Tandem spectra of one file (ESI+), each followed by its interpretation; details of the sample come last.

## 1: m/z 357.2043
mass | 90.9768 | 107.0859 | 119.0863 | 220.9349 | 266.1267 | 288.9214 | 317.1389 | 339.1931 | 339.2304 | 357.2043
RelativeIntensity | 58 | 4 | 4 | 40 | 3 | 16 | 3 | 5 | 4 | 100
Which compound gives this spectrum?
The ion is C20H30NaO4+. Another ion of the same compound would help confirm this. Retention 8.1 min.

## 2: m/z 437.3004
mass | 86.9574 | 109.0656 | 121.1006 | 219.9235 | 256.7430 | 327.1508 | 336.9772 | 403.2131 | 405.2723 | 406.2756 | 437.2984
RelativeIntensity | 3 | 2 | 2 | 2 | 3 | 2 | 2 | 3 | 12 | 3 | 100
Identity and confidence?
Fragments with one fitting formula: 121.1006 C9H13+, 109.0656 C7H9O+. Ranked ion formulas (unconfirmed): C24H41N2O5+ 0.09. Retention 8.1 min.

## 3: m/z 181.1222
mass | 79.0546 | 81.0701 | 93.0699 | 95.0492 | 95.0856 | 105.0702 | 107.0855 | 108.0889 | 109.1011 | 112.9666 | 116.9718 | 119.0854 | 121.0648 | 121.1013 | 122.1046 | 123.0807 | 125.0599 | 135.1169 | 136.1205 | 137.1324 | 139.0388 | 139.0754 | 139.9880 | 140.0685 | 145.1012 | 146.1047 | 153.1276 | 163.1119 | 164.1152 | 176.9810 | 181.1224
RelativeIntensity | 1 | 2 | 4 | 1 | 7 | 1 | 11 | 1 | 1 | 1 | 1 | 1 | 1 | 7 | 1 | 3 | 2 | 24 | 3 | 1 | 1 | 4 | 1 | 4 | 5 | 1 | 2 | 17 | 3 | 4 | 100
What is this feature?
Likely Dihydroactinidiolide, CC1(C)CCCC2(C)OC(=O)C=C12 (C11H16O2, [M+H]+). Class: Benzofurans. Retention 7.9 min.
Assigned peaks: m/z 79.0546 C6H7+; m/z 81.0701 C6H9+; m/z 93.0699 C7H9+; m/z 95.0492 C6H7O+; m/z 95.0856 C7H11+; m/z 107.0855 C8H11+; m/z 109.1011 C8H13+; m/z 121.0648 C8H9O+; m/z 121.1013 C9H13+; m/z 123.0807 C8H11O+; m/z 125.0599 C7H9O2+; m/z 135.1169 C10H15+; m/z 139.0754 C8H11O2+; m/z 145.1012 C11H13+; m/z 153.1276 C10H17O+; m/z 163.1119 C11H15O+; m/z 181.1224 C11H17O2+ precursor
Ranked candidates for C11H16O2 [M+H]+: Dihydroactinidiolide, CC1(C)CCCC2(C)OC(=O)C=C12: 0.82; not listed: 0.18

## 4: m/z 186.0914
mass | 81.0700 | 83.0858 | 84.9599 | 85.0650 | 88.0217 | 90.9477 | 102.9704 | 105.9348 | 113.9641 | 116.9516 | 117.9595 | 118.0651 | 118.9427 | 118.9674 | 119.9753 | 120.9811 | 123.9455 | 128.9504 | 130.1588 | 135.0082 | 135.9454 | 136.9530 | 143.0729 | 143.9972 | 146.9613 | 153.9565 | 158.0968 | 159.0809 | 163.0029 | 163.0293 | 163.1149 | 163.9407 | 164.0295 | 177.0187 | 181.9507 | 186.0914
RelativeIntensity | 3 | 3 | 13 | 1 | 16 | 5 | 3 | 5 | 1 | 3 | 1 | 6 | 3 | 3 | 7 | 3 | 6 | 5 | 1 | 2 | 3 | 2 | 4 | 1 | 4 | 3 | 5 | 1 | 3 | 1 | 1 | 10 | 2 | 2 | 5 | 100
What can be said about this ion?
Ion formula probably C12H12NO+. Another ion of the same compound would help confirm this. Retention 8.0 min.

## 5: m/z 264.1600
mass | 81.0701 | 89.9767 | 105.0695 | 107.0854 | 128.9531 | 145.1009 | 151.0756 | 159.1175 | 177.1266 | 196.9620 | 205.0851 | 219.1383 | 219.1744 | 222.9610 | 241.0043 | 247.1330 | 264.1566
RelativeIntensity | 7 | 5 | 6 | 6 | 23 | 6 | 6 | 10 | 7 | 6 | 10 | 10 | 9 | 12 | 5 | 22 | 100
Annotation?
Neutral losses: NH3 to 247.1330, CH3NO to 219.1383. Fragments with one fitting formula: 159.1175 C12H15+, 145.1009 C11H13+, 107.0854 C8H11+, 105.0695 C8H9+, 81.0701 C6H9+. Retention 7.7 min.

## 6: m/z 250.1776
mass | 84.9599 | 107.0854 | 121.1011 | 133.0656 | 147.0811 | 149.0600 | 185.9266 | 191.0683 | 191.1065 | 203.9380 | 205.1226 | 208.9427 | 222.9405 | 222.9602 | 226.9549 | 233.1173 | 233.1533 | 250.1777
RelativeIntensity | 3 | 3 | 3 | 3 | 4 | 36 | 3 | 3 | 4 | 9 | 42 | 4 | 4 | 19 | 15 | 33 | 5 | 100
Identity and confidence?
The ion is C13H25NNaO2+. Another ion of the same compound would help confirm this. Some main peaks are unassigned, so the spectrum may be mixed. Retention 8.1 min.

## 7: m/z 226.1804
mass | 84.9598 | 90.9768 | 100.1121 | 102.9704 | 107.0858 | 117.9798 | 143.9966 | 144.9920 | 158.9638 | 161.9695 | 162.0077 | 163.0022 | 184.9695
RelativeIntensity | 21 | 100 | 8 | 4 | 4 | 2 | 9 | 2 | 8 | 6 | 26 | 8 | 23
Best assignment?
Ion formula probably C13H24NO2+. A better scan would help confirm this. Some main peaks are unassigned, so the spectrum may be mixed. Retention 7.9 min.

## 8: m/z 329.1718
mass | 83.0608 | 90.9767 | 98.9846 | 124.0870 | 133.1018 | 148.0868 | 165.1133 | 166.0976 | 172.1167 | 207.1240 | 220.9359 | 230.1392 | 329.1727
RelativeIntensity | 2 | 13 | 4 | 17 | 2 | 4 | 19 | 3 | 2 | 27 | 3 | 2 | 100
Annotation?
Fragments with one fitting formula: 133.1018 C10H13+, 83.0608 C4H7N2+. Ranked ion formulas (unconfirmed): C16H21N6O2+ 0.09. Retention 7.9 min.

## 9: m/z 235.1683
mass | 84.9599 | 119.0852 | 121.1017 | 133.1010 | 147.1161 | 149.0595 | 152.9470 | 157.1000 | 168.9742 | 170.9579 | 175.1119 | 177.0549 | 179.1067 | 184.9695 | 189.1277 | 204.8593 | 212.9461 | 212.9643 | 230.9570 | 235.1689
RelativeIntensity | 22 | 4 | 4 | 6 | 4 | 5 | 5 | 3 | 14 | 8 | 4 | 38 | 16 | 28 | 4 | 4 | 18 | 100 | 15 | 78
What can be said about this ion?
Ion formula probably C15H23O2+. A better scan would help confirm this. Some main peaks are unassigned, so the spectrum may be mixed. Retention 7.9 min.

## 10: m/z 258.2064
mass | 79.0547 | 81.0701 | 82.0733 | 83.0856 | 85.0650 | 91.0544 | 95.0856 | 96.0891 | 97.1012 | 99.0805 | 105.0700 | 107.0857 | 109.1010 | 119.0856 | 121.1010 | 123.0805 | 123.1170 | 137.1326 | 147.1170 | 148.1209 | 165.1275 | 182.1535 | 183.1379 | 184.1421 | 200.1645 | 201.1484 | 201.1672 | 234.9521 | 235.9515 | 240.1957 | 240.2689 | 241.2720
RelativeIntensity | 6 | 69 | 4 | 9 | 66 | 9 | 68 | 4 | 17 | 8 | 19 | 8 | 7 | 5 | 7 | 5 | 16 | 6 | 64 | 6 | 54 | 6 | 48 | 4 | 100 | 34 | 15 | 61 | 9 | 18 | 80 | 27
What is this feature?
Ion formula probably C14H28NO3+. Retention 8.1 min.
Assigned peaks: m/z 79.0547 C6H7+; m/z 81.0701 C6H9+; m/z 83.0856 C6H11+; m/z 85.0650 C5H9O+; m/z 91.0544 C7H7+; m/z 95.0856 C7H11+; m/z 97.1012 C7H13+; m/z 99.0805 C6H11O+; m/z 105.0700 C8H9+; m/z 107.0857 C8H11+; m/z 109.1010 C8H13+; m/z 119.0856 C9H11+; m/z 121.1010 C9H13+; m/z 123.0805 C8H11O+; m/z 123.1170 C9H15+; m/z 137.1326 C10H17+; m/z 147.1170 C11H15+; m/z 165.1275 C11H17O+; m/z 182.1535 C11H20NO+; m/z 183.1379 C11H19O2+; m/z 200.1645 C11H22NO2+; m/z 201.1484 C11H21O3+; m/z 240.1957 C14H26NO2+

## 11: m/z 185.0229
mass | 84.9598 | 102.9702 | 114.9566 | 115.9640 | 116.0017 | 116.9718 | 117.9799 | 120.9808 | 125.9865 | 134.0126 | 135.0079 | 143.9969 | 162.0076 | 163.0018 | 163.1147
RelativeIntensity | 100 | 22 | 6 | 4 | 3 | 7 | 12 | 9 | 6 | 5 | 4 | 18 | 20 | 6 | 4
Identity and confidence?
Likely calcium adduct ion: CaC5H9N2O3+. Retention 7.8 min.

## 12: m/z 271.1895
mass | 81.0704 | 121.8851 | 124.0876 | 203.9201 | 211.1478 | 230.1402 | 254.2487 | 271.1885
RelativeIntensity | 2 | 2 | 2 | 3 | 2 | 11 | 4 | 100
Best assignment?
Ion formula probably C13H28NaO4+. Another ion of the same compound would help confirm this. Retention 8.0 min.

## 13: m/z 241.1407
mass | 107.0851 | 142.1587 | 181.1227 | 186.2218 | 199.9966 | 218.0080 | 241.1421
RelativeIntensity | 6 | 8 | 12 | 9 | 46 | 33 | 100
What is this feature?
No confident match or formula. Retention 7.9 min.

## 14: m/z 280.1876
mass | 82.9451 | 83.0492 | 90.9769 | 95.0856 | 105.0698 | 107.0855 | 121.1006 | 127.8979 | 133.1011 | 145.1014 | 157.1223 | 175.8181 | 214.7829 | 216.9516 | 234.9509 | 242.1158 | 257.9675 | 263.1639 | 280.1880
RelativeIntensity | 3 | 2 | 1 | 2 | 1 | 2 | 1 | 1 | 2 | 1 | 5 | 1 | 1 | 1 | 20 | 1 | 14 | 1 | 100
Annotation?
Likely inorganic or metal-containing ion. Retention 8.0 min.

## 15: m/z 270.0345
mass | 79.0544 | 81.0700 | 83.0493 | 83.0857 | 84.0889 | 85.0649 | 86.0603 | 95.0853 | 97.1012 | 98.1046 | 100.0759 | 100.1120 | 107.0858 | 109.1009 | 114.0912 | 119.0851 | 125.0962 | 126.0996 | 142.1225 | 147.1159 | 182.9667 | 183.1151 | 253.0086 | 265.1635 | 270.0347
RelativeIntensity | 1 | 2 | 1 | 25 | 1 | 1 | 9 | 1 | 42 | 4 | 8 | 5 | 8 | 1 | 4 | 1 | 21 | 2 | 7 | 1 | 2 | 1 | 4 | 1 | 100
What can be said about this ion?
Ranked ion formulas (unconfirmed): C12H13ClNO2S+ 0.56. If right, neutral C12H12ClNO2S, [M+H]+. Assuming C12H13ClNO2S+: main product ions: 253.0086 C12H10ClO2S+, 182.9667 C8H4ClOS+, 107.0858 C8H11+, 100.0759 C5H10NO+, 86.0603 C4H8NO+, 83.0857 C6H11+, 81.0700 C6H9+. Retention 7.7 min.

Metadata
Source given for the study: environmental samples
Mass spectrometer: Q Exactive
Preparation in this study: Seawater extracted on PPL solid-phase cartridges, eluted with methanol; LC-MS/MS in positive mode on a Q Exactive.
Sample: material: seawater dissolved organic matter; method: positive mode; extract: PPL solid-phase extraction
Title: Marine DOM Hawaii K-Bay Survey
